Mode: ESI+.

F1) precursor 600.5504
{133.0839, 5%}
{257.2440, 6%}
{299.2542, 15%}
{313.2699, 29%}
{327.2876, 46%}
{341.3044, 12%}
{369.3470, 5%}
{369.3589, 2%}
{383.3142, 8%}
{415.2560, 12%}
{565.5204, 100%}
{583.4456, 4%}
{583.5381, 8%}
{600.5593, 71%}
Ion formula probably C36H74NO5+. Retention 8.1 min.

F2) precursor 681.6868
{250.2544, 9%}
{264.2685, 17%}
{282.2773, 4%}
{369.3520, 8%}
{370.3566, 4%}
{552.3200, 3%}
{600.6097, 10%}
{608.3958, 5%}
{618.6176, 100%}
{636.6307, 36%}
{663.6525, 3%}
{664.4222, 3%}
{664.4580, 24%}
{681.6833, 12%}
Mass differences fit C2H7N to 636.6307. Formula candidates: C43H89N2O3+, score 0.58. The first would be C43H88N2O3 as [M+H]+. Assuming C43H89N2O3+: peaks explained: 636.6307 C41H82NO3+, 618.6176 C41H80NO2+, 600.6097 C41H78NO+, 264.2685 C18H34N+. Retention 8.7 min.

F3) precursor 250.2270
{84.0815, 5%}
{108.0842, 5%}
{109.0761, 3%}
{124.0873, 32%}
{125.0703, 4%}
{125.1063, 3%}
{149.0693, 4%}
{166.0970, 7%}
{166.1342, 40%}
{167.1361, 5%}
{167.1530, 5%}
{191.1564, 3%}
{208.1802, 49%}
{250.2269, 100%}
Mass differences fit C3H6 to 208.1802. Low-mass fragments fit 109.0761 C6H9N2+, 84.0815 C5H10N+. Formula candidates: C15H28N3+, score 0.22. Retention 8.8 min.

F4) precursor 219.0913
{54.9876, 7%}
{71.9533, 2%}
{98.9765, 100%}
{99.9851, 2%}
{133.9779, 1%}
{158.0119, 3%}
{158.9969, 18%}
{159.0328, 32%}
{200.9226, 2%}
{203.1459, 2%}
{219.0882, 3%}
Reads as metal adduct ion. (p = 0.71). Retention 8.7 min.

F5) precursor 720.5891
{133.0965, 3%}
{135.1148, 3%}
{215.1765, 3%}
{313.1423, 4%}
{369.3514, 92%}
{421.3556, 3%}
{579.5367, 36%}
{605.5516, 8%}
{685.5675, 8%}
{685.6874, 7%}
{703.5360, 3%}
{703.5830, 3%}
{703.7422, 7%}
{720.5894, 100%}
Fragment formulas: 605.5516 C39H73O4+, 579.5367 C37H71O4+, 369.3514 C27H45+, 313.1423 C19H21O4+. [M+NH4]+ of C47H74O4; best candidate, uncertain: CCCCCC(O)C=CC1C(=O)C=CC1CC=CCCCC(=O)OC1CCC2(C)C(=CCC3C2CCC2(C)C(C(C)CCCC(C)C)CCC32)C1. (p = 0.67). Retention 9.2 min.
Candidates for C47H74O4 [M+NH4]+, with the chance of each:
  CCCCCC(O)C=CC1C(=O)C=CC1CC=CCCCC(=O)OC1CCC2(C)C(=CCC3C2CCC2(C)C(C(C)CCCC(C)C)CCC32)C1, p=67%
  not listed, p=33%

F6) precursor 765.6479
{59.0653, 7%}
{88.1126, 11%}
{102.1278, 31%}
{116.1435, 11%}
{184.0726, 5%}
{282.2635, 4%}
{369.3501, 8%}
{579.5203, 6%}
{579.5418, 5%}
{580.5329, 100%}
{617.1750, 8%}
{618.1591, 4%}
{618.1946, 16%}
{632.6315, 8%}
Low-mass fragments fit 116.1435 C7H18N+, 102.1278 C6H16N+, 88.1126 C5H14N+. Retention 8.9 min.

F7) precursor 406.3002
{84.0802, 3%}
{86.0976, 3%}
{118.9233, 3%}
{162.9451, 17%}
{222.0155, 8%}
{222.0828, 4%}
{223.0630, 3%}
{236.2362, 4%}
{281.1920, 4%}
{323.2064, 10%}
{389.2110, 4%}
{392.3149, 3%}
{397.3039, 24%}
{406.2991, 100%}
Low-mass fragments fit 86.0976 C5H12N+, 84.0802 C5H10N+. Retention 7.4 min.

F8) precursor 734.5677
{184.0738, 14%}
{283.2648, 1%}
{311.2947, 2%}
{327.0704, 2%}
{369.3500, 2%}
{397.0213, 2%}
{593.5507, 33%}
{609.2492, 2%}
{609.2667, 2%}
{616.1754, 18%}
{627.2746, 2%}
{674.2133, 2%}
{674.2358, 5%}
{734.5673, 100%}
Mass differences fit C2H8NO4P to 593.5507. Ion formula C40H81NO8P+; adduct and structure open. A better scan would help confirm this. (p = 0.93). Retention 7.5 min.

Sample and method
Sample metadata: run type: pooled QC; method: reversed-phase LC-MS, positive mode, QTOF
Data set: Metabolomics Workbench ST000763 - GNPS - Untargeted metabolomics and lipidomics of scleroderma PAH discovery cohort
